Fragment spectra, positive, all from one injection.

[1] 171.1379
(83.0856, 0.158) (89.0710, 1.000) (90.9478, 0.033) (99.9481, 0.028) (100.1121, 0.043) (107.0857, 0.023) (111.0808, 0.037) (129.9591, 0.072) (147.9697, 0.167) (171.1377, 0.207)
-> The ion is C10H19O2+. A better scan would help confirm this. tR 11.1 min.

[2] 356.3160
(81.0701, 0.588)(C6H9+) (83.0856, 0.575)(C6H11+) (95.0855, 0.726)(C7H11+) (97.1012, 0.511)(C7H13+) (121.1013, 0.581)(C9H13+) (135.1169, 0.399)(C10H15+) (306.2510, 0.658) (324.2907, 1.000)(C20H38NO2+) (338.3413, 0.523) (342.2735, 0.376)
-> Ion C21H42NO3+, likely [M+H]+ of C21H41NO3; structure open. tR 11.1 min.

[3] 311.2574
(81.0700, 0.740)(C6H9+) (83.0856, 0.372)(C6H11+) (93.0699, 0.428)(C7H9+) (95.0855, 0.729)(C7H11+) (107.0855, 0.425)(C8H11+) (109.1011, 0.547)(C8H13+) (121.1012, 0.503)(C9H13+) (135.1168, 0.509)(C10H15+) (153.1274, 0.621)(C10H17O+) (279.2317, 1.000)(C18H31O2+)
-> Likely the lipid FA 18:2;O methyl ester (C19H34O3, [M+H]+). tR 11.1 min.

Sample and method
Source given for the study: environmental samples
Acquired on: Q Exactive
Method: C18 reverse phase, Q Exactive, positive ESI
Extract: solid phase extraction (PPL), methanol
Material: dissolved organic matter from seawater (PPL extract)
Dataset: Lab ETNP 2017 and 2018
Keywords: DOM, marine metabolomes
